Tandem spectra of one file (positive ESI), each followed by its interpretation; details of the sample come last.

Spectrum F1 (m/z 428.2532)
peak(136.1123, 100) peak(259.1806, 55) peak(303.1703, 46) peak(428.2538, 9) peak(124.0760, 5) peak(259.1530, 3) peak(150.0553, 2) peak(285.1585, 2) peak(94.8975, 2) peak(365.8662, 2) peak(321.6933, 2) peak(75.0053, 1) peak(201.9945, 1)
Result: Low-mass fragments fit 136.1123 C9H14N+. Tentative formulas, best first: C20H40NNaO5P+ (score 0.15, explains 86%); C24H34N3O4+ (score 0.11, explains 80%). RT 292 s.

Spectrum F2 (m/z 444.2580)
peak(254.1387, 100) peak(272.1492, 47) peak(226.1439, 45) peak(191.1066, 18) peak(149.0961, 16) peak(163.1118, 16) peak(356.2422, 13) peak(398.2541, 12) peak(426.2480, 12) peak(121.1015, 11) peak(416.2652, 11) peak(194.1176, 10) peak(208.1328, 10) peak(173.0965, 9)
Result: C22H38NO8+; most likely C22H37NO8 as [M+H]+. No structure assigned. RT 292 s.
Annotated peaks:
  416.2652 C21H38NO7+ loss of CO
  398.2541 C21H36NO6+ loss of CH2O2
  272.1492 C13H22NO5+
  254.1387 C13H20NO4+
  226.1439 C12H20NO3+
  208.1328 C12H18NO2+
  194.1176 C11H16NO2+
  191.1066 C12H15O2+
  173.0965 C12H13O+
  163.1118 C11H15O+
  149.0961 C10H13O+
  121.1015 C9H13+

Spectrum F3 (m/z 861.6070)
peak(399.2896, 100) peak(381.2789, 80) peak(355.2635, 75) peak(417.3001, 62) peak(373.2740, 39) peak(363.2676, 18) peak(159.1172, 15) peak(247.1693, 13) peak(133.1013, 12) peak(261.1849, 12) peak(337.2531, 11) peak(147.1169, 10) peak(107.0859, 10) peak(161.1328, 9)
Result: Low-mass fragments fit 161.1328 C12H17+, 159.1172 C12H15+, 147.1169 C11H15+, 133.1013 C10H13+, 107.0859 C8H11+. RT 293 s.

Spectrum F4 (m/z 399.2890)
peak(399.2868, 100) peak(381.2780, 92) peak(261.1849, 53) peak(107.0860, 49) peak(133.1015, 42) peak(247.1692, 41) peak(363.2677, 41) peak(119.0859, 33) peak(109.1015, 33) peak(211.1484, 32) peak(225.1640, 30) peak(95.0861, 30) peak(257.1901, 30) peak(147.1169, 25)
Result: Low-mass fragments fit 147.1169 C11H15+, 133.1015 C10H13+, 119.0859 C9H11+, 109.1015 C8H13+, 107.0860 C8H11+, 95.0861 C7H11+. RT 293 s.

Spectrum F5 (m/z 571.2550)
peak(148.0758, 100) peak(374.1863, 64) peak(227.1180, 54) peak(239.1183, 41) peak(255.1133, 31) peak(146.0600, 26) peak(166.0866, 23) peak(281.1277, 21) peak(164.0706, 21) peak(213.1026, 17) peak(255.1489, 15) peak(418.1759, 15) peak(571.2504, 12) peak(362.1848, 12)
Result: Ion formula probably C32H35N4O6+. RT 300 s.
Annotated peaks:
  571.2504 precursor
  418.1759 C24H24N3O4+
  374.1863 C23H24N3O2+
  362.1848 C19H26N2O5+•
  255.1489 C16H19N2O+
  255.1133 C15H15N2O2+
  239.1183 C15H15N2O+
  227.1180 C14H15N2O+
  213.1026 C13H13N2O+
  166.0866 C9H12NO2+
  164.0706 C9H10NO2+
  148.0758 C9H10NO+
  146.0600 C9H8NO+

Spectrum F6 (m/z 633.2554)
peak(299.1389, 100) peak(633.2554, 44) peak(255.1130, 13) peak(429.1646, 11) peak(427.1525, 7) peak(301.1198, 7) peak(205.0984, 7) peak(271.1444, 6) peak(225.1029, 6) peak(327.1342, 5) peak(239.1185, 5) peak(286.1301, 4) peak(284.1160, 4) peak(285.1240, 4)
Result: Ion formula probably C33H37N4O9+. RT 310 s.
Annotated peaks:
  633.2554 precursor
  327.1342 C18H19N2O4+
  301.1198 C16H17N2O4+
  299.1389 C17H19N2O3+
  286.1301 C13H20NO6+
  271.1444 C16H19N2O2+
  255.1130 C15H15N2O2+
  239.1185 C15H15N2O+
  225.1029 C14H13N2O+
  205.0984 C11H13N2O2+

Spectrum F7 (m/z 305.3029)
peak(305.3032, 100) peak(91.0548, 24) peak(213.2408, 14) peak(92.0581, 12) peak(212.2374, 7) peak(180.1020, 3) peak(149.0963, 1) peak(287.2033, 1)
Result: Composition C21H38N+; not identified further. Likely class: Benzene and substituted derivatives. What was isolated is the M+1 isotope of that ion. RT 324 s.

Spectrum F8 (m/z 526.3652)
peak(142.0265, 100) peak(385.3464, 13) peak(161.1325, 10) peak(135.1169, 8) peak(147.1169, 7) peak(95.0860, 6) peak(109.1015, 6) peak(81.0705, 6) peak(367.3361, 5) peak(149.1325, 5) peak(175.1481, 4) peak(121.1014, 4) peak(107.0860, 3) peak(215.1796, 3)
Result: Mass differences fit C2H8NO4P to 385.3464. Low-mass fragments fit 161.1325 C12H17+, 147.1169 C11H15+, 135.1169 C10H15+, 109.1015 C8H13+, 95.0860 C7H11+, 81.0705 C6H9+. Tentative formulas, best first: C29H53NO5P+ (score 0.38, explains 100%). RT 326 s.

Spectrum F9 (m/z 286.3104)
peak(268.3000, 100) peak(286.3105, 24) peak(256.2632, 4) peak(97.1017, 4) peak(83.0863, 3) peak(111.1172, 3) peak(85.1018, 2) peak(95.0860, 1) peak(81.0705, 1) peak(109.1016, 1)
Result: Tentatively 1-aminooctadecan-4-ol, CCCCCCCCCCCCCCC(O)CCCN or a related isomer (C18H39NO, [M+H]+). RT 333 s.
Annotated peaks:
  286.3105 precursor
  268.3000 C18H38N+ loss of H2O
  256.2632 C16H34NO+ loss of C2H6
  97.1017 C7H13+

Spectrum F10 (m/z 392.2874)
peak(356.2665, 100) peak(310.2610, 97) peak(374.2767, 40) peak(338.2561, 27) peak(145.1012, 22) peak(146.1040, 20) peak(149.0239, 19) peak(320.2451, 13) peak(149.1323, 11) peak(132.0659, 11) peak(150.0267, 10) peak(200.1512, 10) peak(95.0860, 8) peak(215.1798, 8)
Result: Composition C24H39O4+; not identified further. What was isolated is the M+1 isotope of that ion. RT 334 s.

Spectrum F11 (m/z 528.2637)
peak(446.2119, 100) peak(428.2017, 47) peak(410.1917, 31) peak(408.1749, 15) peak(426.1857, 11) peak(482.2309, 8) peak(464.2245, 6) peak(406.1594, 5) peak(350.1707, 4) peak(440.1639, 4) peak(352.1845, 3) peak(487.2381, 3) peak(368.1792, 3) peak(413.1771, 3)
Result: Unassigned. RT 344 s.

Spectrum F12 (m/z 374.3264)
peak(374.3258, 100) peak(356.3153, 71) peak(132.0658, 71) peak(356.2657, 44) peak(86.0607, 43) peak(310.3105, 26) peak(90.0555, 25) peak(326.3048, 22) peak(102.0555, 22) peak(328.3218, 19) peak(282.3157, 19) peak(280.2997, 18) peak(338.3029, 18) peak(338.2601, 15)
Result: C21H44NO4+; most likely C21H43NO4 as [M+H]+. No structure assigned. Likely class: Carboxylic acids and derivatives. RT 351 s.
Annotated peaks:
  374.3258 precursor
  328.3218 C20H42NO2+ loss of CH2O2
  310.3105 C20H40NO+ loss of CH2O2 + H2O
  282.3157 C19H40N+ loss of C2H4O4
  280.2997 C19H38N+ loss of C2H6O4
  132.0658 C5H10NO3+
  102.0555 C4H8NO2+
  90.0555 C3H8NO2+
  86.0607 C4H8NO+
Structure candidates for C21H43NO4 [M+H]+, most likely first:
  CCCCCCCCCCCCCCCC(O)C(CO)NC(C)C(=O)O (in silico): 20%
  none of these: 80%

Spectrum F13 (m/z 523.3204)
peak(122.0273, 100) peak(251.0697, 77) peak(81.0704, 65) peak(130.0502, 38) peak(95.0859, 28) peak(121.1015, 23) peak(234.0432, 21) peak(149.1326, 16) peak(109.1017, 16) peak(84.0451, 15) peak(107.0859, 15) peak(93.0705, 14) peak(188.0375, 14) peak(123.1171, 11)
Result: Low-mass fragments fit 149.1326 C11H17+, 130.0502 C5H8NO3+, 123.1171 C9H15+, 121.1015 C9H13+, 109.1017 C8H13+, 107.0859 C8H11+, 95.0859 C7H11+, 93.0705 C7H9+, 84.0451 C4H6NO+, 81.0704 C6H9+. Possible markers: 84.0451 (glutamate or glutamine fragment). Tentative formulas, best first: C28H47N2O5S+ (score 0.20, explains 94%). RT 353 s.

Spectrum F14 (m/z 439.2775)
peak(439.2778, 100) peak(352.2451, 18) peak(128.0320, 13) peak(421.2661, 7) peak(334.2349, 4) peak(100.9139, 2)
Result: C21H40N2NaO6+; most likely C21H40N2O6 as [M+Na]+. No structure assigned. RT 356 s.

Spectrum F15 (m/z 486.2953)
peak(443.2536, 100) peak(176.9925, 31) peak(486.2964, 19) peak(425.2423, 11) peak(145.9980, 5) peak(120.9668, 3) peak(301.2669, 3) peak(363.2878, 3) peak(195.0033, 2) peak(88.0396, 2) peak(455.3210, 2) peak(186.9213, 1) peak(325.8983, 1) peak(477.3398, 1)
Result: Probably LPE O-18:2, C23H46NO6P, as [M+Na]+. RT 372 s.
Annotated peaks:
  486.2964 precursor
  443.2536 C21H41NaO6P+ loss of C2H5N
  425.2423 C21H39NaO5P+ loss of C2H7NO
  176.9925 C3H7NaO5P+
  145.9980 C2H6NNaO3P+

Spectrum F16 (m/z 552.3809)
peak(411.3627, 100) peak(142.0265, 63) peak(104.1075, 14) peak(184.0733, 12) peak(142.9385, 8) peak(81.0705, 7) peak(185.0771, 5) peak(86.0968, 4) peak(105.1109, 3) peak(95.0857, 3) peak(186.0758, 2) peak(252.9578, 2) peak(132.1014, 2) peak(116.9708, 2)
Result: Mass differences fit C2H8NO4P to 411.3627. Low-mass fragments fit 104.1075 C5H14NO+, 81.0705 C6H9+. RT 390 s.

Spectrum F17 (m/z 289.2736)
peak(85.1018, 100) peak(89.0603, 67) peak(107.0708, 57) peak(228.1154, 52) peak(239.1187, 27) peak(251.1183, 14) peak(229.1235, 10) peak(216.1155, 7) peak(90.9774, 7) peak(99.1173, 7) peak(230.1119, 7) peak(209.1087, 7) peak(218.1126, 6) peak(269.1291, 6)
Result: C17H37O3+; most likely C17H36O3 as [M+H]+. No structure assigned. This scan alone may not settle the call. RT 408 s.
Annotated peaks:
  107.0708 C4H11O3+
  99.1173 C7H15+
  85.1018 C6H13+

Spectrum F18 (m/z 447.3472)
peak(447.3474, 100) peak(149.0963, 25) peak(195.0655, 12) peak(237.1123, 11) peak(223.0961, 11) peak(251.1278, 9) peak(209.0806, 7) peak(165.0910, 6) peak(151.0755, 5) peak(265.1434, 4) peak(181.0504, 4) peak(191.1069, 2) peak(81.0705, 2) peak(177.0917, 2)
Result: Ion formula probably C28H47O4+. RT 425 s.
Annotated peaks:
  447.3474 precursor
  265.1434 C15H21O4+
  251.1278 C14H19O4+
  237.1123 C13H17O4+
  223.0961 C12H15O4+
  209.0806 C11H13O4+
  195.0655 C10H11O4+
  191.1069 C12H15O2+
  181.0504 C9H9O4+
  177.0917 C11H13O2+
  165.0910 C10H13O2+
  151.0755 C9H11O2+
  149.0963 C10H13O+
  81.0705 C6H9+

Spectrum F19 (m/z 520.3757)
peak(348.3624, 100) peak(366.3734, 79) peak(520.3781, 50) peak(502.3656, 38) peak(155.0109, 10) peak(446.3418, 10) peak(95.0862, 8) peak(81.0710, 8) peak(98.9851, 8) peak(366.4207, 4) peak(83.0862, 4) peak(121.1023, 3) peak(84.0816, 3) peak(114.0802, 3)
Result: Probably LPC O-19:2, C27H54NO6P, as [M+H]+. RT 427 s.
Annotated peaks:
  520.3781 precursor
  502.3656 C27H53NO5P+ loss of H2O
  446.3418 C24H49NO4P+ loss of C3H6O2
  366.3734 C24H48NO+
  348.3624 C24H46N+
  155.0109 C3H8O5P+
  98.9851 H4O4P+
  95.0862 C7H11+
  81.0710 C6H9+

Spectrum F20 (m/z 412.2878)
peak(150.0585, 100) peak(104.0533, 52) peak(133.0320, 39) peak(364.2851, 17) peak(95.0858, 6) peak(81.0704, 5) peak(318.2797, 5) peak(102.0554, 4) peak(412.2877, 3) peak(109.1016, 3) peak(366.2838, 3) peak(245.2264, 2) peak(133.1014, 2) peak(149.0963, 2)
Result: A weak lead: FA 18:2 amide of methionine, C23H41NO3S, [M+H]+. RT 431 s.
Annotated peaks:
  412.2877 precursor
  364.2851 C22H38NO3+ loss of CH4S
  318.2797 C21H36NO+ loss of C2H6O2S
  150.0585 C5H12NO2S+
  133.0320 C5H9O2S+
  104.0533 C4H10NS+
  95.0858 C7H11+
  81.0704 C6H9+

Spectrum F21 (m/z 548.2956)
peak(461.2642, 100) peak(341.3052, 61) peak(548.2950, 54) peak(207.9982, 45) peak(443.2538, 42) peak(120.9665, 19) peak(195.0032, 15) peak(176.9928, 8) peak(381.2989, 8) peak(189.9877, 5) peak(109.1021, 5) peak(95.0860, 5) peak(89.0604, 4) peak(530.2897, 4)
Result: A weak lead: LPS 18:0, C24H48NO9P, [M+Na]+. RT 444 s.
Annotated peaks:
  548.2950 precursor
  461.2642 C21H43NaO7P+ loss of C3H5NO2
  443.2538 C21H41NaO6P+
  381.2989 C21H42NaO4+
  341.3052 C21H41O3+
  207.9982 C3H8NNaO6P+
  195.0032 C3H9NaO6P+
  189.9877 C3H6NNaO5P+
  176.9928 C3H7NaO5P+
  109.1021 C8H13+
  95.0860 C7H11+
  89.0604 C4H9O2+

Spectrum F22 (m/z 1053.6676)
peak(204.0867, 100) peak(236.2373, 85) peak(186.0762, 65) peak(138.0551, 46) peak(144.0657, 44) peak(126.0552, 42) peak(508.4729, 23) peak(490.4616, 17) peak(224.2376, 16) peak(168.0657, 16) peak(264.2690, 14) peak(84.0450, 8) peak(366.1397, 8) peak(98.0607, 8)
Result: Low-mass fragments fit 168.0657 C8H10NO3+, 144.0657 C6H10NO3+, 138.0551 C7H8NO2+, 126.0552 C6H8NO2+, 98.0607 C5H8NO+, 84.0450 C4H6NO+. RT 448 s.

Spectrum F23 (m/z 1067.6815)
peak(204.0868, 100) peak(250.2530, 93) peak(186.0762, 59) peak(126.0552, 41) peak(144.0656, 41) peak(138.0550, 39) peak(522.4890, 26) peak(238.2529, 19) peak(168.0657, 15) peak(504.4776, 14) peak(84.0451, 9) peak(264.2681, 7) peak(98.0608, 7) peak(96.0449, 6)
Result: Low-mass fragments fit 168.0657 C8H10NO3+, 144.0656 C6H10NO3+, 138.0550 C7H8NO2+, 126.0552 C6H8NO2+, 98.0608 C5H8NO+, 96.0449 C5H6NO+, 84.0451 C4H6NO+. RT 463 s.

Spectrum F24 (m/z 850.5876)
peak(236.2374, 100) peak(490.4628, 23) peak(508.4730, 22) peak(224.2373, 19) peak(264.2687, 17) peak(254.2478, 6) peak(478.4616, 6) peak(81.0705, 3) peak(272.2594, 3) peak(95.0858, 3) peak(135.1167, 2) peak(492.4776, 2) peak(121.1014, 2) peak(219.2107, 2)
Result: A weak lead: Hex2Cer 32:1;O3, C44H83NO14, [M+H]+. RT 466 s.
Annotated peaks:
  508.4730 C32H62NO3+
  490.4628 C32H60NO2+
  478.4616 C31H60NO2+
  264.2687 C18H34N+
  254.2478 C16H32NO+
  236.2374 C16H30N+
  224.2373 C15H30N+

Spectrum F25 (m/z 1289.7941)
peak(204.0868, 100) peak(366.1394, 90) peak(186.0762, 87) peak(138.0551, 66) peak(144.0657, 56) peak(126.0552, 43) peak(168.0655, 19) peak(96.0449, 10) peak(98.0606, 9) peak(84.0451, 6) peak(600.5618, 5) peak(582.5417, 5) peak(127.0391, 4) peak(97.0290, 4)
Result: Low-mass fragments fit 168.0655 C8H10NO3+, 144.0657 C6H10NO3+, 138.0551 C7H8NO2+, 126.0552 C6H8NO2+, 98.0606 C5H8NO+, 96.0449 C5H6NO+, 84.0451 C4H6NO+. RT 477 s.

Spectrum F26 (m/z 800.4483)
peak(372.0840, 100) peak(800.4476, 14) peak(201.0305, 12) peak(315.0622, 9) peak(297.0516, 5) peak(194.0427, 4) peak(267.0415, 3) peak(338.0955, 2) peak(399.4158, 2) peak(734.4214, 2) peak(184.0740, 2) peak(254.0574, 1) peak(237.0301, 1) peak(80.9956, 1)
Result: Ion formula probably C41H67N3NaO9S+. RT 481 s.
Annotated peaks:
  800.4476 precursor
  194.0427 C7H9NNaO4+
Structure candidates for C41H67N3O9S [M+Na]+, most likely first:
  CC(=O)NC(CCC(=O)NC(CSCc1c(O)c(C)c(C)c2c1CCC(C)(CCCC(C)CCCC(C)CCCC(C)C)O2)C(=O)NCC(=O)O)C(=O)O (in silico): 14%
  none of these: 86%

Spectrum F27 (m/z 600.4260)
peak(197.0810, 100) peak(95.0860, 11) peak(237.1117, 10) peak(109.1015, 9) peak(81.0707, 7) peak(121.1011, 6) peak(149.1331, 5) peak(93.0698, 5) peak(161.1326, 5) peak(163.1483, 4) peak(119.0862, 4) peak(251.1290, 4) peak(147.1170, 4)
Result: Ion formula probably C36H58NO6+. RT 482 s.
Annotated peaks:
  237.1117 C13H17O4+
  197.0810 C10H13O4+
  163.1483 C12H19+
  161.1326 C12H17+
  149.1331 C11H17+
  121.1011 C9H13+
  109.1015 C8H13+
  95.0860 C7H11+
  93.0698 C7H9+
  81.0707 C6H9+

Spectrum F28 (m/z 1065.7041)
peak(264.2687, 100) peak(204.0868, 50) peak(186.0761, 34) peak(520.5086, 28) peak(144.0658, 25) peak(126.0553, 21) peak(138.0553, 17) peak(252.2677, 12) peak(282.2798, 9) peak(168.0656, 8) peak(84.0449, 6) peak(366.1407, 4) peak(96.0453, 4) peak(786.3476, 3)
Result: Tentatively CCCCCCCCCCCCCC=CC(O)C(COC1OC(CO)C(OC2OC(CO)C(O)C(OC3OC(CO)C(O)C(O)C3NC(C)=O)C2O)C(O)C1O)NC(=O)CCCCCCCCCCCCCCC or a related isomer (C54H100N2O18, [M+H]+). Likely class: Sphingolipids. RT 488 s.
Annotated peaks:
  282.2798 C18H36NO+
  264.2687 C18H34N+
  204.0868 C8H14NO5+
  186.0761 C8H12NO4+
  168.0656 C8H10NO3+
  144.0658 C6H10NO3+
  138.0553 C7H8NO2+
  126.0553 C6H8NO2+
  84.0449 C4H6NO+
Structure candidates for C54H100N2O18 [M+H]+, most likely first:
  CCCCCCCCCCCCCC=CC(O)C(COC1OC(CO)C(OC2OC(CO)C(O)C(OC3OC(CO)C(O)C(O)C3NC(C)=O)C2O)C(O)C1O)NC(=O)CCCCCCCCCCCCCCC: 18%
  GA2 d18:1/16:0, CCCCCCCCCCCCCC=CC(O)C(COC1OC(CO)C(OC2OC(CO)C(OC3OC(CO)C(O)C(O)C3NC(C)=O)C(O)C2O)C(O)C1O)NC(=O)CCCCCCCCCCCCCCC: 17%
  none of these: 65%

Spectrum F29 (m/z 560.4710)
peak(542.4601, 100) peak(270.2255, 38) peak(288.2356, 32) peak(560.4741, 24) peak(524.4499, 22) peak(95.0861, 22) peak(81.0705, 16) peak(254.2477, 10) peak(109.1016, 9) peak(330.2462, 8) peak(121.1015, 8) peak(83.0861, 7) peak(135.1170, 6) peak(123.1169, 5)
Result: Ion formula probably C32H66NO4S+. RT 495 s.
Annotated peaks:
  560.4741 precursor
  542.4601 C32H64NO3S+ loss of H2O
  524.4499 C32H62NO2S+ loss of 2 H2O
  330.2462 C18H36NO2S+
  288.2356 C16H34NOS+
  270.2255 C16H32NS+
  254.2477 C16H32NO+
  135.1170 C10H15+
  123.1169 C9H15+
  121.1015 C9H13+
  109.1016 C8H13+
  95.0861 C7H11+
  83.0861 C6H11+
  81.0705 C6H9+

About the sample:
Organism or sample type: Mus musculus
Acquired on: Q Exactive
Preparation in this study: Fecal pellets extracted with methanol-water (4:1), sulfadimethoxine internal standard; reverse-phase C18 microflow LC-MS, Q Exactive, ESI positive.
Sample: extract: methanol-water (4:1); time: day 75; material: feces; health: healthy; diet phase: returned to normal diet; treatment: iron-deficient diet; method: C18 reverse phase, ESI positive, Q Exactive, microflow
Data set: 09182020 Mouse diet study microflow
Repository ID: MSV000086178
